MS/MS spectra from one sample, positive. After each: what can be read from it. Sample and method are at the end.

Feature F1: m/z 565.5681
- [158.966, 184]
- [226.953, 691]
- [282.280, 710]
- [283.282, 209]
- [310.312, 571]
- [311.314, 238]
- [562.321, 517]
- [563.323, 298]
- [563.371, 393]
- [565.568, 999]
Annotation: Ion formula probably C36H73N2O2+. Some main peaks are unassigned, so the spectrum may be mixed. Eluted at 591 s.

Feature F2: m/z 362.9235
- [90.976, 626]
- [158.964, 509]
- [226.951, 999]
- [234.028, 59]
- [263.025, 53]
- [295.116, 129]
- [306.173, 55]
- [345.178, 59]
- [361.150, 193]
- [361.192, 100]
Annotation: Likely inorganic or metal-containing ion. Eluted at 593 s.

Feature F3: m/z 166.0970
- [84.042, 32]
- [123.093, 24] C7H11N2+
- [124.059, 26]
- [124.086, 561] C6H10N3+
- [125.068, 37]
- [125.082, 32]
- [138.088, 27]
- [138.102, 29] C7H12N3+
- [148.093, 24]
- [166.097, 999] precursor
Annotation: C8H12N3O+; most likely C8H11N3O as [M+H]+. No structure assigned. A better scan would help confirm this. Eluted at 622 s.
Structure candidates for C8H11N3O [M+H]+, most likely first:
- CC(=O)Nc1cnc(C)nc1C (in silico): 0.05
- N-(2,5-dimethylpyrimidin-4-yl)acetamide, CC(=O)Nc1nc(C)ncc1C (in silico): 0.05
- N-(4,6-dimethylpyrimidin-2-yl)acetamide, CC(=O)Nc1nc(C)cc(C)n1: 0.04
- 1-(4,6-dimethyl-1,3,5-triazin-2-yl)propan-2-one, CC(=O)Cc1nc(C)nc(C)n1: 0.04
- not listed: 0.82

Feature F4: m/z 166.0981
- [84.039, 37]
- [108.999, 20]
- [116.049, 22]
- [124.005, 21]
- [124.087, 594] C6H10N3+
- [125.073, 56]
- [125.089, 86]
- [127.117, 22]
- [148.086, 63] C8H10N3+
- [166.098, 999] precursor
Annotation: Ion formula probably C8H12N3O+. A better scan would help confirm this. Eluted at 627 s.

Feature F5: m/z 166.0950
- [79.055, 32]
- [122.071, 31]
- [124.056, 40]
- [124.087, 999] C6H10N3+
- [124.113, 53]
- [125.074, 59]
- [126.065, 26]
- [148.068, 29]
- [148.087, 53] C8H10N3+
- [166.096, 797] precursor
Annotation: C8H12N3O+; most likely C8H11N3O as [M+H]+. No structure assigned. Eluted at 592 s.
Structure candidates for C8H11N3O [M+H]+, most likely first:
- CC(=O)Nc1ccc(C)c(N)n1 (in silico): 0.08
- CC(=O)Nc1cc(C)cc(N)n1 (in silico): 0.04
- CC(=O)Nc1nc(N)ccc1C (in silico): 0.03
- not listed: 0.85

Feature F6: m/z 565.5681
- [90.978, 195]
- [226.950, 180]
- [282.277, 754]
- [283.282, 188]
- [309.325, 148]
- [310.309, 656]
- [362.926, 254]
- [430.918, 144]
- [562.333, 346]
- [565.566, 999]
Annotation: Ion formula probably C36H73N2O2+. Eluted at 594 s.

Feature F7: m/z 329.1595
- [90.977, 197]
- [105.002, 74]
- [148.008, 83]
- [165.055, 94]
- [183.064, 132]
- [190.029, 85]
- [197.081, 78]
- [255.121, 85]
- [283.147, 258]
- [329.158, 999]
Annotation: Formula: undetermined. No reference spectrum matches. Eluted at 575 s.

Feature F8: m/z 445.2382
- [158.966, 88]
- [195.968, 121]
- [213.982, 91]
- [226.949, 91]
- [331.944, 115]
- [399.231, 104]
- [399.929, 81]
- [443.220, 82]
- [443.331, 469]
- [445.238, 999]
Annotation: Mass differences fit CH2O2 to 399.231. Formula: undetermined. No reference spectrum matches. Eluted at 619 s.

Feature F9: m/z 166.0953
- [84.041, 55]
- [107.061, 48] C6H7N2+
- [122.077, 20]
- [124.087, 742] C6H10N3+
- [125.072, 96] C6H9N2O+
- [126.083, 34]
- [148.084, 109]
- [166.098, 999] precursor
Annotation: C8H12N3O+; most likely C8H11N3O as [M+H]+. No structure assigned. Eluted at 588 s.
Structure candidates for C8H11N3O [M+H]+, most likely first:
- CC(=O)Nc1ccc(C)c(N)n1 (in silico): 0.08
- CC(=O)Nc1cc(C)cc(N)n1 (in silico): 0.04
- CC(=O)Nc1nc(N)ccc1C (in silico): 0.03
- not listed: 0.85

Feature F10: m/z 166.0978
- [84.045, 22]
- [107.061, 24]
- [124.087, 999] C6H10N3+
- [125.077, 42]
- [125.099, 33]
- [126.098, 27]
- [148.085, 58]
- [149.079, 45]
- [150.068, 52]
- [166.096, 949] precursor
Annotation: C8H12N3O+; most likely C8H11N3O as [M+H]+. No structure assigned. A better scan would help confirm this. Eluted at 610 s.

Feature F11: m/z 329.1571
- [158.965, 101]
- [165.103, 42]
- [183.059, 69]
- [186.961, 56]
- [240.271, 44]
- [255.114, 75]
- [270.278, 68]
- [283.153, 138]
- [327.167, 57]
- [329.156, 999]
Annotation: Mass differences fit CH2O2 to 283.153. Formula: undetermined. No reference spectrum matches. Eluted at 631 s.

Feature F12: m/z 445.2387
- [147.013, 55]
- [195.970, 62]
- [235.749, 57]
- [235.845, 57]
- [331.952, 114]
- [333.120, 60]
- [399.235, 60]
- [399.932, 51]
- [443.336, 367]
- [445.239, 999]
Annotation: Mass differences fit CH2O2 to 399.235. Formula: undetermined. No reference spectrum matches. Eluted at 621 s.

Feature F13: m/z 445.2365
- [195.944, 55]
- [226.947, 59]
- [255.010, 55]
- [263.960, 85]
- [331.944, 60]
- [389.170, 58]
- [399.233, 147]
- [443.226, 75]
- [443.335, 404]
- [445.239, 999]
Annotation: Mass differences fit CH2O2 to 399.233. Formula: undetermined. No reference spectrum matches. Eluted at 620 s.

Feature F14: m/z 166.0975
- [81.037, 23]
- [84.047, 65]
- [108.992, 28]
- [111.092, 17]
- [123.091, 28]
- [124.086, 797] C6H10N3+
- [125.083, 26]
- [127.053, 24]
- [148.084, 108]
- [166.097, 999] precursor
Annotation: C8H12N3O+; most likely C8H11N3O as [M+H]+. No structure assigned. A better scan would help confirm this. Eluted at 611 s.

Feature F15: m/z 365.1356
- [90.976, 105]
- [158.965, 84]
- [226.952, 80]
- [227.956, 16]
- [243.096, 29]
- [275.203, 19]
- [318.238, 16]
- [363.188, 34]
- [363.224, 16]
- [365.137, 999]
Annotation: Ion formula probably C20H22NaO5+. A better scan would help confirm this. Eluted at 572 s.

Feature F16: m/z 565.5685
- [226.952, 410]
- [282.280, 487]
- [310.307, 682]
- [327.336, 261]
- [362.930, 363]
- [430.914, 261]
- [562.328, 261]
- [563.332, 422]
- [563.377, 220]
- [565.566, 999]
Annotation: Ion formula probably C36H73N2O2+. Some main peaks are unassigned, so the spectrum may be mixed. Eluted at 592 s.

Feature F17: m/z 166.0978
- [82.029, 25]
- [83.062, 33]
- [108.040, 30]
- [124.087, 697] C6H10N3+
- [125.086, 106]
- [126.072, 29]
- [137.109, 34]
- [142.064, 27]
- [148.096, 26]
- [166.097, 999] precursor
Annotation: C8H12N3O+; most likely C8H11N3O as [M+H]+. No structure assigned. A better scan would help confirm this. Eluted at 603 s.
Structure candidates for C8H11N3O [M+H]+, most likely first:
- N-(2,5-dimethylpyrimidin-4-yl)acetamide, CC(=O)Nc1nc(C)ncc1C (in silico): 0.06
- CC(=O)Nc1cnc(C)nc1C (in silico): 0.05
- not listed: 0.89

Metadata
Instrument: impact
Method: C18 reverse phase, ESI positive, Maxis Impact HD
Run type: blank
Title: Malawi Legume Study
